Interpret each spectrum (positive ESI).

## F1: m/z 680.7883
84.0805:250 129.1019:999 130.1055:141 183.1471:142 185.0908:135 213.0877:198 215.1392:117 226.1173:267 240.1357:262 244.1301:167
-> By mass alone: 129.1019 C6H13N2O+, 84.0805 C5H10N+. Possible markers: 84.0805 (lysine or pipecolate immonium). No formula scored well. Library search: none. It comes off at 3.5 min.

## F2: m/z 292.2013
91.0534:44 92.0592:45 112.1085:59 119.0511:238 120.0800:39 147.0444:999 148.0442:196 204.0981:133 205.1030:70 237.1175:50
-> Best ion formula, uncertain: C16H26N3O2+. Possibly formed in the source. (p = 0.87). It comes off at 3.7 min.
Fragment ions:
147.0444 C9H7O2+ (C7H19N3 lost)
91.0534 C7H7+

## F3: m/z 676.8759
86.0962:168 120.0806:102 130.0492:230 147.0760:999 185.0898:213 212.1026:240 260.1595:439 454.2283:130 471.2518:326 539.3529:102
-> By mass alone: 147.0760 C5H11N2O3+, 130.0492 C5H8NO3+, 120.0806 C8H10N+, 86.0962 C5H12N+. Possible markers: 86.0962 (leucine or isoleucine immonium). No formula scored well. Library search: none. It comes off at 3.7 min.

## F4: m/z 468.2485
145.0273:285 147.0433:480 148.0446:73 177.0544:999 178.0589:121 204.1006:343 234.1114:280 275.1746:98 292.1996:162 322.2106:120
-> [M+H]+ of C26H33N3O5; a weak lead is COc1cc(C=CC(=O)NCCCCNCCCNC(=O)C=Cc2ccc(O)cc2)ccc1O or something close to it. (p = 0.52). It comes off at 3.7 min.
Fragment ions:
322.2106 C17H28N3O3+ (C9H6O2 lost)
292.1996 C16H26N3O2+ (C10H8O3 lost)
275.1746 C16H23N2O2+ (C10H11NO3 lost)
234.1114 C13H16NO3+
204.1006 C12H14NO2+
177.0544 C10H9O3+
147.0433 C9H7O2+
145.0273 C9H5O2+
Chance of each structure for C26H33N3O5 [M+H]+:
COc1cc(C=CC(=O)NCCCCNCCCNC(=O)C=Cc2ccc(O)cc2)ccc1O: 0.07
COc1cc(C=CC(=O)NCCCNCCCCNC(=O)C=Cc2ccc(O)cc2)ccc1O: 0.05
COc1cc(C=CC(=O)N(CCCCN)CCCNC(=O)C=Cc2ccc(O)cc2)ccc1O: 0.04
COc1cc(C=CC(=O)N(CCCN)CCCCNC(=O)C=Cc2ccc(O)cc2)ccc1O: 0.04
COc1cc(C=CC(=O)NCCCN(CCCCN)C(=O)C=Cc2ccc(O)cc2)ccc1O: 0.03
not listed: 0.77

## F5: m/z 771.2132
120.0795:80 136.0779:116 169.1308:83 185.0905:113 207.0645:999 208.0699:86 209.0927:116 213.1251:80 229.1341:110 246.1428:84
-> Best ion formula, uncertain: C37H39O18+. This scan alone may not settle the call. (p = 0.74). It comes off at 3.8 min.
Fragment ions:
207.0645 C11H11O4+

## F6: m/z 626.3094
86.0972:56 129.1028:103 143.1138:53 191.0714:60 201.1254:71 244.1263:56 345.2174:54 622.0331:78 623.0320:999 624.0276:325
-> Best ion formula, uncertain: C29H45N4O11+. The selected precursor is its M+1 isotope peak. It comes off at 3.8 min.

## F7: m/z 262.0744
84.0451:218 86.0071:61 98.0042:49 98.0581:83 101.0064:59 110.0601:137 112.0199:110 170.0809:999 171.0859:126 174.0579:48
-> By mass alone: 170.0809 C8H12NO3+, 110.0601 C6H8NO+. Candidate ion formulas, none certain: C10H16NO5S+ (score 0.09, explains 45%). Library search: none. It comes off at 3.8 min.

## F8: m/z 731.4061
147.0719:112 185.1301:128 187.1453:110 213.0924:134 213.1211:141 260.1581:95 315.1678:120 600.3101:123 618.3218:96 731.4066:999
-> Ion C35H55N8O9+, likely [M+H]+ of C35H54N8O9; structure open. This scan alone may not settle the call. (p = 0.81). It comes off at 3.9 min.
Fragment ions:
731.4066 C35H55N8O9+ precursor
618.3218 C29H44N7O8+ (C6H11NO lost)
600.3101 C29H42N7O7+ (C6H13NO2 lost)
Chance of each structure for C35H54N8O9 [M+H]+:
CC(C)CC(N)C(=O)N1CCCC1C(=O)NC(Cc1ccccc1)C(=O)NC(CC(N)=O)C(=O)NC(CCC(N)=O)C(=O)NC(CC(C)C)C(=O)O: 0.21
not listed: 0.79

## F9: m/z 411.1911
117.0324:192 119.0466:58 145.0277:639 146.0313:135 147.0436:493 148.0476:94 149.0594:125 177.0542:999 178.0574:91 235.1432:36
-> [M+H]+ of C23H26N2O5, probably COc1cc(C=CC(=O)NCCCCNC(=O)C=Cc2ccc(O)cc2)ccc1O. (p = 0.79). It comes off at 4.2 min.
Fragment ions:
177.0542 C10H9O3+ feruloyl acylium
149.0594 C9H9O2+
147.0436 C9H7O2+ coumaroyl acylium
145.0277 C9H5O2+
117.0324 C8H5O+
Chance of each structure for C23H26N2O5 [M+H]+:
COc1cc(C=CC(=O)NCCCCNC(=O)C=Cc2ccc(O)cc2)ccc1O: 0.79
not listed: 0.21

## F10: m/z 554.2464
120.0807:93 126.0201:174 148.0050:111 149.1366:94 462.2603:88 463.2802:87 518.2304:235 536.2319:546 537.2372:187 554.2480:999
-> By mass alone: 120.0807 C8H10N+. Possible markers: 120.0807 (phenylalanine immonium). No formula scored well. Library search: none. It comes off at 4.3 min.

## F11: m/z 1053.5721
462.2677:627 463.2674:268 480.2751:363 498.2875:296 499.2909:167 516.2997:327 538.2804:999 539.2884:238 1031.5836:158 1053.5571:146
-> Ion formula C52H90N2NaO14S2+; adduct and structure open. (p = 1.00). It comes off at 4.6 min.

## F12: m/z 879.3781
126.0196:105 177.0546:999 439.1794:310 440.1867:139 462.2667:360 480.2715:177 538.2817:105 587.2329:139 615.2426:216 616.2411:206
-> Best ion formula, uncertain: C48H55N4O12+. This scan alone may not settle the call. (p = 0.72). It comes off at 4.7 min.
Fragment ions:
616.2411 C37H34N3O6+
587.2329 C28H35N4O10+
480.2715 C29H38NO5+
440.1867 C16H30N3O11+
177.0546 C10H9O3+

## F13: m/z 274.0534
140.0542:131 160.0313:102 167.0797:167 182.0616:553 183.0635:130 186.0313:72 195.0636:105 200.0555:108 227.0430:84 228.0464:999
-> Neutral losses: CH2O2 to 228.0464. No formula scored well. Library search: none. It comes off at 5.1 min.

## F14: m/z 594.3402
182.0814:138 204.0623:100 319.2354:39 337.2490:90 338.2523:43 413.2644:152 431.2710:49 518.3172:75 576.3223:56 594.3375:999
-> [M+Na]+ of C33H49NO7; probably Tyr-CA, CC(CCC(=O)NC(Cc1ccc(O)cc1)C(=O)O)C1CCC2C3C(O)CC4CC(O)CCC4(C)C3CC(O)C12C or a near isomer. Likely class: Steroids and steroid derivatives. (p = 0.84). It comes off at 5.2 min.
Fragment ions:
594.3375 C33H49NNaO7+ precursor
413.2644 C24H38NaO4+ (C9H11NO3 lost)
337.2490 C22H34NaO+
204.0623 C9H11NNaO3+
182.0814 C9H12NO3+
Chance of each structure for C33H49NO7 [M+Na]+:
Tyr-CA, CC(CCC(=O)NC(Cc1ccc(O)cc1)C(=O)O)C1CCC2C3C(O)CC4CC(O)CCC4(C)C3CC(O)C12C: 0.26
CC(CCC(=O)NC(Cc1ccc(O)cc1)C(=O)O)C1C(O)CC2C3C(O)CC4CC(O)CCC4(C)C3CCC21C (in silico): 0.03
not listed: 0.71

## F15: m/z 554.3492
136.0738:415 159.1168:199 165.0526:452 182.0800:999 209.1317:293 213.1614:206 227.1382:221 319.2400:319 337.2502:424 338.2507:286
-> By mass alone: 159.1168 C12H15+. No formula scored well. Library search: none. It comes off at 5.2 min.

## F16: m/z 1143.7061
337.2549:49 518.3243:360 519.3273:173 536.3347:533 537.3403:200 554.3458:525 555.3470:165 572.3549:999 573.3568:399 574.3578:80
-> Ion formula C66H99N2O14+; adduct and structure open. Much of the strong signal is not assigned to this ion. It comes off at 5.2 min.

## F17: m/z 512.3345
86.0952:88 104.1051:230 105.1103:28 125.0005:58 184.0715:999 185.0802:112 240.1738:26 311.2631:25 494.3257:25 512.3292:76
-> Ion formula C24H51NO8P+; adduct and structure open. Likely class: Glycerophospholipids. This scan alone may not settle the call. (p = 0.98). It comes off at 5.5 min.
Fragment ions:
512.3292 C24H51NO8P+ precursor
185.0802 C9H13O4+
184.0715 C9H12O4+•
86.0952 C5H12N+

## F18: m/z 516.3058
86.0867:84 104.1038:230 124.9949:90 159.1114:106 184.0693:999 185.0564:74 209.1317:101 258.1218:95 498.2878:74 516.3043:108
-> Best ion formula, uncertain: C24H48NNaO7P+. (p = 0.65). It comes off at 5.9 min.
Fragment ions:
516.3043 C24H48NNaO7P+ precursor
258.1218 C10H22NNaO3P+
209.1317 C16H17+

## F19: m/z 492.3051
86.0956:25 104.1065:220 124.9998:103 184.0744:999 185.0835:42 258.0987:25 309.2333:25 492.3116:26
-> A weak lead: LPC 16:2, C24H46NO7P, [M+H]+. (p = 0.65). It comes off at 5.9 min.
Fragment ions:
492.3116 C24H47NO7P+ precursor
184.0744 C12H10NO+
124.9998 C2H6O4P+
104.1065 C5H14NO+

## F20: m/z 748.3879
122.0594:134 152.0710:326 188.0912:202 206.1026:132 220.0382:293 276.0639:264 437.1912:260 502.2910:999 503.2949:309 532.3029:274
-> No formula scored well. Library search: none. It comes off at 6.1 min.

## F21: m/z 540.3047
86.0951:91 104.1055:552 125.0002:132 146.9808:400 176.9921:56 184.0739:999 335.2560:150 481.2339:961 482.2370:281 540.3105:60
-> Ion formula C26H48NNaO7P+; adduct and structure open. This scan alone may not settle the call. It comes off at 6.2 min.

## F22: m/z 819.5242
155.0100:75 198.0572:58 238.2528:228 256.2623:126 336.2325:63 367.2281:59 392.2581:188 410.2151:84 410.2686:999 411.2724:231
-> A weak lead: LPE O-14:1, C19H40NO6P, [2M+H]+. Another ion of the same compound would help confirm this. (p = 0.58). It comes off at 6.2 min.
Fragment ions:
410.2686 C26H36NO3+
392.2581 C26H34NO2+
256.2623 C16H34NO+
238.2528 C16H32N+
155.0100 C3H8O5P+

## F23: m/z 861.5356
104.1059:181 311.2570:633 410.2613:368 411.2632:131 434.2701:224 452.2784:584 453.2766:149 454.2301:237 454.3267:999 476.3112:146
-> By mass alone: 104.1059 C5H14NO+. Possible markers: 104.1059 (choline). No formula scored well. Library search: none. It comes off at 6.2 min.

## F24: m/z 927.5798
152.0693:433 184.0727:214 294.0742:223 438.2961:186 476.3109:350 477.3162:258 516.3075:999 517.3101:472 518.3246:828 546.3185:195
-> No formula scored well. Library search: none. It comes off at 6.2 min.

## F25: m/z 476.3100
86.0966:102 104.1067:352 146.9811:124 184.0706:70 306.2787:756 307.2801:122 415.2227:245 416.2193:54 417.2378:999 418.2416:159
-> A weak lead: LPC O-14:0, C22H48NO6P, [M+Na]+. (p = 0.67). It comes off at 6.2 min.
Fragment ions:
417.2378 C19H39NaO6P+ (C3H9N lost)
306.2787 C20H36NO+ (C2H12NaO5P lost)
146.9811 C2H5NaO4P+
104.1067 C5H14NO+
86.0966 C5H12N+

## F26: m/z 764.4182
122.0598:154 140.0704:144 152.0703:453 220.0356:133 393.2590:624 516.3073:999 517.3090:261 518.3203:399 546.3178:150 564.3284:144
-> By mass alone: 152.0703 C8H10NO2+, 140.0704 C7H10NO2+, 122.0598 C7H8NO+. No formula scored well. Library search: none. It comes off at 6.3 min.

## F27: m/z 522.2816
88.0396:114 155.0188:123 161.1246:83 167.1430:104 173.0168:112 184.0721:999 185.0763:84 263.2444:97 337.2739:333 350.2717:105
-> Best ion formula, uncertain: C24H45NO9P+. Likely class: Glycerophospholipids. (p = 0.59). It comes off at 6.3 min.
Fragment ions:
337.2739 C21H37O3+ (C3H8NO6P lost)
184.0721 C5H15NO4P+
167.1430 C11H19O+
88.0396 C3H6NO2+

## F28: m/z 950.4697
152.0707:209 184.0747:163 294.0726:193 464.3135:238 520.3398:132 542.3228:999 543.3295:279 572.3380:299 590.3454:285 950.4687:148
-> By mass alone: 152.0707 C8H10NO2+. No formula scored well. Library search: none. It comes off at 6.3 min.

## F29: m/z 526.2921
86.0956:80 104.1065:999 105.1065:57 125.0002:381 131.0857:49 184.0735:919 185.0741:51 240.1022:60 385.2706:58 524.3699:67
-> Ion formula C27H45NO7P+; adduct and structure open. Likely class: Glycerophospholipids. This scan alone may not settle the call. (p = 0.94). It comes off at 6.4 min.
Fragment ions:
240.1022 C15H14NO2+
184.0735 C5H15NO4P+
131.0857 C10H11+
125.0002 C2H6O4P+
104.1065 C5H14NO+
86.0956 C5H12N+

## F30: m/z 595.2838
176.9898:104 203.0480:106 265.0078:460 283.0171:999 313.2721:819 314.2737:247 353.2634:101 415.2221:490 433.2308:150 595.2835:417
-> Likely the lipid LPI 16:0 (C25H49O12P, [M+Na]+). (p = 0.81). It comes off at 6.4 min.
Fragment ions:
595.2835 C25H49NaO12P+ precursor
433.2308 C19H39NaO7P+ (C6H10O5 lost)
415.2221 C19H37NaO6P+ (C6H12O6 lost)
353.2634 C19H38NaO4+
313.2721 C19H37O3+
283.0171 C6H13NaO9P+
265.0078 C6H11NaO8P+

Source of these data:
Source: Mus musculus
MS platform: maXis
Study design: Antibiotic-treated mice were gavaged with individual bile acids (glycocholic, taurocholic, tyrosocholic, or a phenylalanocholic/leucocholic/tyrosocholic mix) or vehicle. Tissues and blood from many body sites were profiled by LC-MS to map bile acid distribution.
This injection: background: antibiotic treated (ampicillin, vancomycin, neomycin, metronidazole); extract: methanol-water (7:3); treatment: gavage of Tyrosocholic acid; material: stomach; health: healthy; method: C18 reverse phase, ESI positive, maXis Impact HD
Study: Antibiotic Mice All Tissue
Tags: Antibiotics, Bile Acids, Mice tissue
